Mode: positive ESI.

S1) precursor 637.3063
637.3046 100 <C33H51O8P2+ precursor>; 337.0233 65 <C11H15O8P2+>; 393.0866 47 <C15H23O8P2+>; 581.2419 25 <C29H43O8P2+ (C4H8 lost)>; 147.1169 18 <C11H15+>; 525.1799 17 <C25H35O8P2+>; 239.0466 10 <C11H12O4P+>; 469.1169 8 <C21H27O8P2+>; 582.2466 7; 394.0899 7
Which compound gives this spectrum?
Best ion formula, uncertain: C33H51O8P2+. (p = 0.58). RT 15.9 min.
Ranked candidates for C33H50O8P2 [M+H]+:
CC(C)(C)c1ccc(OP2(=O)OCC3(CO2)COP(=O)(Oc2ccc(C(C)(C)C)cc2C(C)(C)C)OC3)c(C(C)(C)C)c1 0.47
other 0.53

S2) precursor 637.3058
637.3061 100 <C33H51O8P2+ precursor>; 337.0242 63 <C11H15O8P2+>; 393.0870 56 <C15H23O8P2+>; 581.2430 29 <C29H43O8P2+ (C4H8 lost)>; 147.1170 19 <C11H15+>; 525.1813 18 <C25H35O8P2+>; 239.0466 11 <C11H12O4P+>; 469.1178 10 <C21H27O8P2+>; 582.2452 9; 394.0909 9
What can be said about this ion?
Best ion formula, uncertain: C33H51O8P2+. (p = 0.58). RT 15.9 min.
Ranked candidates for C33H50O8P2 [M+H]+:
CC(C)(C)c1ccc(OP2(=O)OCC3(CO2)COP(=O)(Oc2ccc(C(C)(C)C)cc2C(C)(C)C)OC3)c(C(C)(C)C)c1 0.47
other 0.53

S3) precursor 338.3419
338.3420 100 <C22H44NO+ precursor>; 321.3147 19 <C22H41O+ (NH3 lost)>; 83.0854 14 <C6H11+>; 97.1009 14 <C7H13+>; 95.0855 11 <C7H11+>; 81.0695 8 <C6H9+>; 303.3047 7 <C22H39+ (H2O + NH3 lost)>; 100.0750 7 <C5H10NO+>; 97.0647 7 <C6H9O+>; 111.1169 6 <C8H15+>
Annotation?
Ion C22H44NO+, likely [M+H]+ of C22H43NO; structure open. (p = 0.97). RT 18.0 min.

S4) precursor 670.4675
119.0853 100 <C9H11+>; 653.4410 24 <C40H61O7+ (NH3 lost)>; 654.4437 10; 120.0888 9; 135.0804 4 <C9H11O+>; 91.0538 2; 129.0546 2; 111.0439 2
Annotation?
Best ion formula, uncertain: C40H64NO7+. (p = 0.77). RT 19.3 min.

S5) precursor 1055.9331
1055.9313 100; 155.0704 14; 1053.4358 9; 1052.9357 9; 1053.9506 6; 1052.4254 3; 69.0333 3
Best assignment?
Fragments with one fitting formula: 155.0704 C8H11O3+, 69.0333 C4H5O+. RT 16.3 min.

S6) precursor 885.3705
119.0853 100 <C9H11+>; 885.3687 80 <C53H59O8P2+ precursor>; 91.0541 17 <C7H7+>; 120.0887 9; 377.0550 9 <C14H19O8P2+>; 689.2443 7; 649.2136 7 <C42H34O5P+>; 495.2995 6; 807.3232 5 <C47H53O8P2+ (C6H6 lost)>; 495.1334 5
Best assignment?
[M+H]+ of C53H58O8P2; best candidate, uncertain: CC(C)(c1ccccc1)c1ccc(OP2(=O)OCC3(CO2)COP(=O)(Oc2ccc(C(C)(C)c4ccccc4)cc2C(C)(C)c2ccccc2)OC3)c(C(C)(C)c2ccccc2)c1. This scan alone may not settle the call. (p = 0.52). RT 17.9 min.
Ranked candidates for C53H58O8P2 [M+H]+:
CC(C)(c1ccccc1)c1ccc(OP2(=O)OCC3(CO2)COP(=O)(Oc2ccc(C(C)(C)c4ccccc4)cc2C(C)(C)c2ccccc2)OC3)c(C(C)(C)c2ccccc2)c1 0.52
other 0.48

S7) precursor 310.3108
310.3102 100 <C20H40NO+ precursor>; 83.0853 19 <C6H11+>; 293.2835 19 <C20H37O+ (NH3 lost)>; 97.1012 16 <C7H13+>; 275.2730 9 <C20H35+ (H2O + NH3 lost)>; 121.1017 9 <C9H13+>; 95.0853 8 <C7H11+>; 81.0697 8 <C6H9+>; 97.0647 8 <C6H9O+>; 100.0755 7 <C5H10NO+>
Which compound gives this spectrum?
Ion C20H40NO+, likely [M+H]+ of C20H39NO; structure open. (p = 0.83). RT 16.3 min.

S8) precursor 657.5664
339.2892 100 <C21H39O3+>; 603.5352 58 <C39H71O4+ (3 H2O lost)>; 340.2927 23; 604.5392 19; 95.0851 15 <C7H11+>; 265.2522 10 <C18H33O+>; 109.1010 10 <C8H13+>; 621.5438 10 <C39H73O5+ (2 H2O lost)>; 83.0853 9 <C6H11+>; 97.1014 7 <C7H13+>
Annotation?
Best ion formula, uncertain: C39H77O7+. RT 18.9 min.

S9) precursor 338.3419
338.3418 100 <C22H44NO+ precursor>; 321.3150 19 <C22H41O+ (NH3 lost)>; 83.0853 13 <C6H11+>; 97.1009 11 <C7H13+>; 95.0854 7 <C7H11+>; 303.3047 7 <C22H39+ (H2O + NH3 lost)>; 100.0755 6 <C5H10NO+>; 69.0698 6 <C5H9+>; 81.0697 6 <C6H9+>; 114.0911 5 <C6H12NO+>
Which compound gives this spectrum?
Ion C22H44NO+, likely [M+H]+ of C22H43NO; structure open. Class: Fatty Acyls. (p = 0.96). RT 17.8 min.

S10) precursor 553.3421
553.3415 100 <C32H51NaO4P+ precursor>; 497.2781 22 <C28H43NaO4P+ (C4H8 lost)>; 441.2162 12 <C24H35NaO4P+>; 498.2807 7; 442.2182 3
Identity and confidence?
Ion C32H51NaO4P+, likely [M+Na]+ of C32H51O4P; structure open. Class: Organic phosphoric acids and derivatives. This ion alone may not settle the call. (p = 0.89). RT 19.4 min.

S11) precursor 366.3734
366.3730 100 <C24H48NO+ precursor>; 349.3467 20 <C24H45O+ (NH3 lost)>; 83.0851 13 <C6H11+>; 97.1009 10 <C7H13+>; 331.3363 6 <C24H43+ (H2O + NH3 lost)>; 350.3513 6; 95.0858 6 <C7H11+>; 121.1011 6 <C9H13+>; 353.2116 6; 111.1169 6 <C8H15+>
Best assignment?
A weak lead: FA 24:1 amide, C24H47NO, [M+H]+. (p = 0.56). RT 19.1 min.

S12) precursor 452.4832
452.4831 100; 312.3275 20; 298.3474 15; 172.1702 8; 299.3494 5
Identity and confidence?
Ion C30H62NO+, likely [M+H]+ of C30H61NO; structure open. RT 19.9 min.

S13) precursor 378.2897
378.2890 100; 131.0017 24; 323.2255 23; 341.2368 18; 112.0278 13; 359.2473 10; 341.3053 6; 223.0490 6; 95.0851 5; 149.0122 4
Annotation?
Fragments with one fitting formula: 95.0851 C7H11+. RT 16.3 min.

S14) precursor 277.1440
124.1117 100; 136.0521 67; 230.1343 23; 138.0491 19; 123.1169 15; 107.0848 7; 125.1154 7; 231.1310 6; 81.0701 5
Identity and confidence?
Fragments with one fitting formula: 124.1117 C8H14N+, 123.1169 C9H15+, 81.0701 C6H9+. RT 16.3 min.

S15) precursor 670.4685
119.0854 100 <C9H11+>; 653.4414 25 <C40H61O7+ (NH3 lost)>; 654.4451 12; 120.0886 10; 129.0536 5 <C6H9O3+>; 119.0491 4 <C8H7O+>; 111.0444 4 <C6H7O2+>; 135.0817 4; 91.0552 3; 519.3685 3
What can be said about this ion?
Best ion formula, uncertain: C40H64NO7+. (p = 0.77). RT 19.4 min.

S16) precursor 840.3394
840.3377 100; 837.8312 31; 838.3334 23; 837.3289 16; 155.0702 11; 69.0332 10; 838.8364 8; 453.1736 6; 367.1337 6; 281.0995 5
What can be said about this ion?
Fragments with one fitting formula: 155.0702 C8H11O3+, 69.0332 C4H5O+. RT 15.3 min.

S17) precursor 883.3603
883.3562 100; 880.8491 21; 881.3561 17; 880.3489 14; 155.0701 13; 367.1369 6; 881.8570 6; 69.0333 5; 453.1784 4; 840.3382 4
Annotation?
Fragments with one fitting formula: 155.0701 C8H11O3+, 69.0333 C4H5O+. RT 15.5 min.

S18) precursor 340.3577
340.3574 100 <C22H46NO+ precursor>; 88.0755 11 <C4H10NO+>; 102.0914 10 <C5H12NO+>; 116.1068 4 <C6H14NO+>; 74.0593 3 <C3H8NO+>; 83.0857 2 <C6H11+>; 130.1231 1 <C7H16NO+>; 85.1012 1 <C6H13+>; 97.1006 1 <C7H13+>; 71.0852 1 <C5H11+>
What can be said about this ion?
Tentatively Docosanamide, CCCCCCCCCCCCCCCCCCCCCC(N)=O or a related isomer (C22H45NO, [M+H]+). Class: Fatty Acyls. (p = 0.68). RT 19.1 min.
Ranked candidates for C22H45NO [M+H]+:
Docosanamide, CCCCCCCCCCCCCCCCCCCCCC(N)=O 0.68
other 0.32

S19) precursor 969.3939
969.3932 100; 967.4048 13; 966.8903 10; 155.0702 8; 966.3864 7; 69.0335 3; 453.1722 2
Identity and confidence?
Fragments with one fitting formula: 155.0702 C8H11O3+, 69.0335 C4H5O+. RT 16.0 min.

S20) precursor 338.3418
338.3416 100 <C22H44NO+ precursor>; 83.0855 18 <C6H11+>; 321.3156 17 <C22H41O+ (NH3 lost)>; 97.1009 13 <C7H13+>; 95.0854 12 <C7H11+>; 100.0756 10 <C5H10NO+>; 69.0698 8 <C5H9+>; 81.0698 8 <C6H9+>; 303.3043 7 <C22H39+ (H2O + NH3 lost)>; 93.0695 7 <C7H9+>
Best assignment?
Ion C22H44NO+, likely [M+H]+ of C22H43NO; structure open. Class: Fatty Acyls. (p = 0.96). RT 18.0 min.

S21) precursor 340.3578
340.3576 100 <C22H46NO+ precursor>; 88.0758 13 <C4H10NO+>; 102.0915 8 <C5H12NO+>; 116.1072 3 <C6H14NO+>; 74.0600 3 <C3H8NO+>; 85.1008 2 <C6H13+>; 83.0863 2 <C6H11+>
What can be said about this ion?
Tentatively Docosanamide, CCCCCCCCCCCCCCCCCCCCCC(N)=O or a related isomer (C22H45NO, [M+H]+). (p = 0.69). RT 19.0 min.
Ranked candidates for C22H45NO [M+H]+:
Docosanamide, CCCCCCCCCCCCCCCCCCCCCC(N)=O 0.69
amylamine-C17:0, CCCCCCCCCCCCCCCCC(=O)NCCCCC 0.03
other 0.28

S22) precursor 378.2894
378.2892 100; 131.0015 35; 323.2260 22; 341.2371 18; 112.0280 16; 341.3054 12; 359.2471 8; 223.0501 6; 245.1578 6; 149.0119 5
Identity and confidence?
No confident match or formula. RT 16.2 min.

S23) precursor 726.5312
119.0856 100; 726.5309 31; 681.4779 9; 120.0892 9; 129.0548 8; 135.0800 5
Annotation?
Fragments with one fitting formula: 135.0800 C9H11O+, 129.0548 C6H9O3+, 119.0856 C9H11+. RT 20.1 min.

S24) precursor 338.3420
338.3418 100 <C22H44NO+ precursor>; 321.3151 17 <C22H41O+ (NH3 lost)>; 83.0853 15 <C6H11+>; 97.1008 15 <C7H13+>; 95.0854 9 <C7H11+>; 303.3044 8 <C22H39+ (H2O + NH3 lost)>; 69.0698 8 <C5H9+>; 114.0911 7 <C6H12NO+>; 100.0756 7 <C5H10NO+>; 81.0694 7 <C6H9+>
What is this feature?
Ion C22H44NO+, likely [M+H]+ of C22H43NO; structure open. (p = 0.96). RT 18.0 min.

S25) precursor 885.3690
119.0855 100 <C9H11+>; 885.3666 65 <C53H59O8P2+ precursor>; 91.0541 17 <C7H7+>; 120.0889 10; 377.0550 9 <C14H19O8P2+>; 689.2430 7; 649.2119 7; 767.2901 5; 807.3199 5 <C47H53O8P2+ (C6H6 lost)>; 455.1023 4
Identity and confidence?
[M+H]+ of C53H58O8P2; best candidate, uncertain: CC(C)(c1ccccc1)c1ccc(OP2(=O)OCC3(CO2)COP(=O)(Oc2ccc(C(C)(C)c4ccccc4)cc2C(C)(C)c2ccccc2)OC3)c(C(C)(C)c2ccccc2)c1. This scan alone may not settle the call. (p = 0.52). RT 17.9 min.
Ranked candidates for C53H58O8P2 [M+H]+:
CC(C)(c1ccccc1)c1ccc(OP2(=O)OCC3(CO2)COP(=O)(Oc2ccc(C(C)(C)c4ccccc4)cc2C(C)(C)c2ccccc2)OC3)c(C(C)(C)c2ccccc2)c1 0.52
other 0.48

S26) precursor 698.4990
119.0854 100 <C9H11+>; 681.4720 25 <C42H65O7+ (NH3 lost)>; 120.0885 12; 682.4764 10; 129.0542 5 <C6H9O3+>; 91.0542 4; 111.0436 3; 135.0805 3
Which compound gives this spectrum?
Ion C42H68NO7+, likely [M+NH4]+ of C42H64O7; structure open. (p = 0.72). RT 20.1 min.
Ranked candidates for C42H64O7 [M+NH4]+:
CCCCCCCCCCCCCCCCCC(=O)OCC(O)C1OC(c2ccc(C)c(C)c2)OC2COC(c3ccc(C)c(C)c3)OC21 0.33
other 0.67

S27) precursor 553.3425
553.3411 100 <C32H51NaO4P+ precursor>; 497.2795 22 <C28H43NaO4P+ (C4H8 lost)>; 441.2161 10 <C24H35NaO4P+>; 498.2844 4
What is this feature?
Ion C32H51NaO4P+, likely [M+Na]+ of C32H51O4P; structure open. This ion alone may not settle the call. (p = 0.88). RT 19.5 min.

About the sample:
Instrument: impact
Run type: blank
Study: Burkholderia trimethoprim LB
Accession: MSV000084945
